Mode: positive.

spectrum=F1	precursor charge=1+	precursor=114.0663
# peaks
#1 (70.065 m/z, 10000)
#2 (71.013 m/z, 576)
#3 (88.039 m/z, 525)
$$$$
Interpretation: Ion formula C4H8N3O+; adduct and structure open. Possibly formed in the source. Eluted at 1052 s. Energy setting: 53.

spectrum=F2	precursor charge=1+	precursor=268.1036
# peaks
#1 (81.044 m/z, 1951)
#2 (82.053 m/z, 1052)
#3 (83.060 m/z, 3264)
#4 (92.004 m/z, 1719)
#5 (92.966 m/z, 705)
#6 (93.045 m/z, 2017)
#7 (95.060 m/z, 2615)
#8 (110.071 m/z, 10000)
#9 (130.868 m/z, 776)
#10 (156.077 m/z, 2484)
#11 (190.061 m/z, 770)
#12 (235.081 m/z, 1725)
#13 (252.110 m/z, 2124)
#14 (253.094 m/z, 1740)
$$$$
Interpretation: C10H14N5O4+; most likely C10H13N5O4 as [M+H]+. No structure assigned. This scan alone may not settle the call. Eluted at 1053 s. Energy setting: 53.
Fragment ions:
81.044 C4H5N2+ loss of C6H9N3O4
83.060 C4H7N2+ loss of C6H7N3O4
93.045 C5H5N2+ loss of C5H9N3O4
95.060 C5H7N2+ loss of C5H7N3O4
110.071 C5H8N3+ loss of C5H6N2O4
156.077 C6H10N3O2+ loss of C4H4N2O2
190.061 C9H8N3O2+ loss of CH6N2O2
Structure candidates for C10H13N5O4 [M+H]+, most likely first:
Adenosine, Nc1ncnc2c1ncn2C1OC(CO)C(O)C1O (0.34)
2-(hydroxymethyl)-5-(2-imino-1H-purin-9-yl)oxolane-3,4-diol, N=c1nc2c(c[nH]1)ncn2C1OC(CO)C(O)C1O (0.05)
something else (0.61)

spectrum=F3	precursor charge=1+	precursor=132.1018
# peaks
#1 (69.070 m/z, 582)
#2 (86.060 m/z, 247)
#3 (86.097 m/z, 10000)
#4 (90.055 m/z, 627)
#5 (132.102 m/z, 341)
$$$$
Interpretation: Tentatively Leucine, CC(C)CC(N)C(=O)O or a related isomer (C6H13NO2, [M+H]+). Eluted at 1049 s. Energy setting: 53.
Fragment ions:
69.070 C5H9+ loss of CH5NO2
86.097 C5H12N+ loss of CH2O2
90.055 C3H8NO2+ loss of C3H6
132.102 C6H14NO2+ (precursor)
Structure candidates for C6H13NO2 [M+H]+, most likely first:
Leucine, CC(C)CC(N)C(=O)O (0.54)
Isoleucine, CCC(C)C(N)C(=O)O (0.06)
something else (0.40)

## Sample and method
Acquired on: Thermo Q Exactive Orbitrap
Sample: run type: pooled QC; treatment group: Quality Control; sample source: Quality Control; chromatography: HILIC; Merck SeQuant ZIC-HILIC (150 x 2.1 mm, 5 µm); material: Duodenum
Data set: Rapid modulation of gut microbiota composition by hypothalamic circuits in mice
